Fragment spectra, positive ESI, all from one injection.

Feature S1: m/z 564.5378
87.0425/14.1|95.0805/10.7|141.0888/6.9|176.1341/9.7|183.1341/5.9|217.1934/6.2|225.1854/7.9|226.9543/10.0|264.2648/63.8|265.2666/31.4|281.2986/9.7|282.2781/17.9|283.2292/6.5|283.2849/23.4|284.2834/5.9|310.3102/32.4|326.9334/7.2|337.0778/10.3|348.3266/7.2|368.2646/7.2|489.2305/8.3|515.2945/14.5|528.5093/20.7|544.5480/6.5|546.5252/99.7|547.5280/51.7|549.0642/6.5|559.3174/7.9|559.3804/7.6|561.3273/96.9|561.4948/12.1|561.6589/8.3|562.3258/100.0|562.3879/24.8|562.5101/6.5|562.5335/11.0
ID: Ion formula C36H70NO3+; adduct and structure open. Some main peaks are unassigned, so the spectrum may be mixed. RT 595 s.

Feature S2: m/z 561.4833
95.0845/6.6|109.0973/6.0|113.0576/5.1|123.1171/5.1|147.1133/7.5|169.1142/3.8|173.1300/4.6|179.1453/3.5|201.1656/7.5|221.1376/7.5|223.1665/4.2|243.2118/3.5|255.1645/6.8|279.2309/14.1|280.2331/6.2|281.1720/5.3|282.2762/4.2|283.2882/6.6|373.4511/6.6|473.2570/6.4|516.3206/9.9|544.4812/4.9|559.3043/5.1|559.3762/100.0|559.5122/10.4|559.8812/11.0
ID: Tentative composition C34H66NaO4+. Another ion of the same compound would help confirm this. RT 592 s.

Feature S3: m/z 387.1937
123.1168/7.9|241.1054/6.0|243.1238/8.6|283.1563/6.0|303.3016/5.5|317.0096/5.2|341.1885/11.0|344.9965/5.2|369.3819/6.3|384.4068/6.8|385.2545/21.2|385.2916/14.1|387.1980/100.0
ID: Losses from the precursor: CH2O2 to 341.1885. Low-mass fragments fit 123.1168 C9H15+. Formula: undetermined. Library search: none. RT 609 s.

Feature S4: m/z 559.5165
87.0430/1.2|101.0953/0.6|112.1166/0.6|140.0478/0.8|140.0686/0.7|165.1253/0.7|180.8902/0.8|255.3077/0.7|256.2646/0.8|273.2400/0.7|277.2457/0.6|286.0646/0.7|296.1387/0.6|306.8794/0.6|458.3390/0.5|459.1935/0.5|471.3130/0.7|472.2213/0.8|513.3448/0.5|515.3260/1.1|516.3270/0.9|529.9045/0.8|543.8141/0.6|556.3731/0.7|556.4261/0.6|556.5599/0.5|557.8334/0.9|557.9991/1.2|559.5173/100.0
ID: Tentative composition C34H68N2NaO2+. Another ion of the same compound would help confirm this. RT 625 s.

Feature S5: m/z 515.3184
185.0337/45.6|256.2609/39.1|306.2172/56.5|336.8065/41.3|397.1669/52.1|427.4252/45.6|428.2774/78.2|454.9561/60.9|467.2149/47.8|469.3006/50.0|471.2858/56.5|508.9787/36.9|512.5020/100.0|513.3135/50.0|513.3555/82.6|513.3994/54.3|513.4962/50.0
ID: Tentative composition C34H43O4+. Possibly formed in the source. RT 619 s.

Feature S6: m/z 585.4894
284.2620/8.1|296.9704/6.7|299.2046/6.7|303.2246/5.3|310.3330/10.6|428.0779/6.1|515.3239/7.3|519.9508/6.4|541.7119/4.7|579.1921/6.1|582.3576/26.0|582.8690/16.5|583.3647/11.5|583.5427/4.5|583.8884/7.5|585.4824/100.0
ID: Tentative composition C38H65O4+. A better scan would help confirm this. RT 617 s.

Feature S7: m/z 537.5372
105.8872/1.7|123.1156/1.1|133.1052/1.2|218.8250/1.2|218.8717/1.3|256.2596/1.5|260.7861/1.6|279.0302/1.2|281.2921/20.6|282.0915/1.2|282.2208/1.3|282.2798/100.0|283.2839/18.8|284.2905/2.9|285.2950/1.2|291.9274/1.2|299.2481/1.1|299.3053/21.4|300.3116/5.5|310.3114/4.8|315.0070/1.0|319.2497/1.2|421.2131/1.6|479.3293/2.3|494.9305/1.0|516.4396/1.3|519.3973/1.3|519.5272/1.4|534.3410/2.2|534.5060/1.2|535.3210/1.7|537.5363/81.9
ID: [M+H]+ of C34H68N2O2; a weak lead is N-[2-(hexadecanoylamino)ethyl]hexadecanamide, CCCCCCCCCCCCCCCC(=O)NCCNC(=O)CCCCCCCCCCCCCCC or something close to it. A better scan would help confirm this. (p = 0.63). RT 626 s.
Ranked candidates for C34H68N2O2 [M+H]+: N-[2-(hexadecanoylamino)ethyl]hexadecanamide, CCCCCCCCCCCCCCCC(=O)NCCNC(=O)CCCCCCCCCCCCCCC (0.63); none of these (0.37)
Peak formulas, by exact mass: 282.2798 = C18H36NO+; 299.3053 = C18H39N2O+; 310.3114 = C20H40NO+; 537.5363 = precursor

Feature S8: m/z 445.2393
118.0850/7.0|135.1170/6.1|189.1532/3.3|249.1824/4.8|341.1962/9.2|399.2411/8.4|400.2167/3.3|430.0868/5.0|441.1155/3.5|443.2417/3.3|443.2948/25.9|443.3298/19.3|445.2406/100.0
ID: Ion formula C27H30FN4O+; adduct and structure open. A better scan would help confirm this. RT 627 s.

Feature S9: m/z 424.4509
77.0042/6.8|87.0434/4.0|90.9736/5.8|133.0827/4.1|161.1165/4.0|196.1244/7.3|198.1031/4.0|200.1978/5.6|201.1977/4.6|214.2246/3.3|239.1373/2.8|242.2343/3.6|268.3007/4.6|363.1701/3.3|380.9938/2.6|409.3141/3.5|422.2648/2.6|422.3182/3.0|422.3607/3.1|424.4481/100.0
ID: Tentative composition C28H58NO+. A better scan would help confirm this. RT 597 s.

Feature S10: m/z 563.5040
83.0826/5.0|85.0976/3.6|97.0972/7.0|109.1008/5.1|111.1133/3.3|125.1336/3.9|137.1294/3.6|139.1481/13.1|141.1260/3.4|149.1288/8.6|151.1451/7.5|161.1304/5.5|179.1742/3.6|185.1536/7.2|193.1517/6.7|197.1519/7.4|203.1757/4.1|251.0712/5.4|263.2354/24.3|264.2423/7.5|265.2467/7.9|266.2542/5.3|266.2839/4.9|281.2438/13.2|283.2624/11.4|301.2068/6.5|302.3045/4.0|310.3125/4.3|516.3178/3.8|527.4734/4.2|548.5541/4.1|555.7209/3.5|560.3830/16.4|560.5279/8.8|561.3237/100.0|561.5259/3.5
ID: Tentative composition C36H67O4+. Some main peaks are unassigned, so the spectrum may be mixed. RT 618 s.

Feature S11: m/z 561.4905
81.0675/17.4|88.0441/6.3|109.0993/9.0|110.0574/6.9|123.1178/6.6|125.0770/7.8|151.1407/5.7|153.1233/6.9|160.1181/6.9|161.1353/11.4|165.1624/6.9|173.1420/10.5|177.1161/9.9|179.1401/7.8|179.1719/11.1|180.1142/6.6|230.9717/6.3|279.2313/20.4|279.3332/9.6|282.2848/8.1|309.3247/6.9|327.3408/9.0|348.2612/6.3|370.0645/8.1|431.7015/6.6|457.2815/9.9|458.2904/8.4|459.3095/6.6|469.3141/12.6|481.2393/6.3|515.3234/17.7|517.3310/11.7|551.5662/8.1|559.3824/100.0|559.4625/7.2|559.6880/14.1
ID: Tentative composition C36H65O4+. A better scan would help confirm this. Some main peaks are unassigned, so the spectrum may be mixed. RT 591 s.

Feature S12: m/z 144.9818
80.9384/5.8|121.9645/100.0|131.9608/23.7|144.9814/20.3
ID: Likely inorganic or metal-containing ion. (p = 0.80). RT 618 s.

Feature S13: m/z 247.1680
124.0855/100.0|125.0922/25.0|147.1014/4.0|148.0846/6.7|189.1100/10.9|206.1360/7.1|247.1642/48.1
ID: Tentative composition C12H19N6+. A better scan would help confirm this. RT 595 s.

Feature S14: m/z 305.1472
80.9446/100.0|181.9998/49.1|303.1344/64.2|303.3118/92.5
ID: Tentative composition C14H22N2NaO4+. A better scan would help confirm this. RT 628 s.

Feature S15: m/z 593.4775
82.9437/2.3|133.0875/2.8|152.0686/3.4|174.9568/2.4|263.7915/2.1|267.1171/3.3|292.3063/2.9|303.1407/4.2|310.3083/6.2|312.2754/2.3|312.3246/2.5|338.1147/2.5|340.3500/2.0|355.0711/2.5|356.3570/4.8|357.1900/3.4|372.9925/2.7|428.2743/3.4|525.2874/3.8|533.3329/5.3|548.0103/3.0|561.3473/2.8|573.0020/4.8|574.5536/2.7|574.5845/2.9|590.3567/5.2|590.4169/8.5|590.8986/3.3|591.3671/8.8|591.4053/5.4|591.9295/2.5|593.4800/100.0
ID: Tentative composition C36H65O6+. A better scan would help confirm this. RT 616 s.

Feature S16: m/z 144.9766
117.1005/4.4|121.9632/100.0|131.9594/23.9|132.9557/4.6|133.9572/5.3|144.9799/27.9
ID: Likely inorganic or metal-containing ion. (p = 0.80). RT 608 s.

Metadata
Organism or sample type: Homo sapiens
MS platform: maXis impact HD
Method: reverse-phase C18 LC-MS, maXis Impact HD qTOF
Material: stool (fecal swab)
Extract: 90% ethanol-water
Study: American Gut Phase 1 - Metabolomics
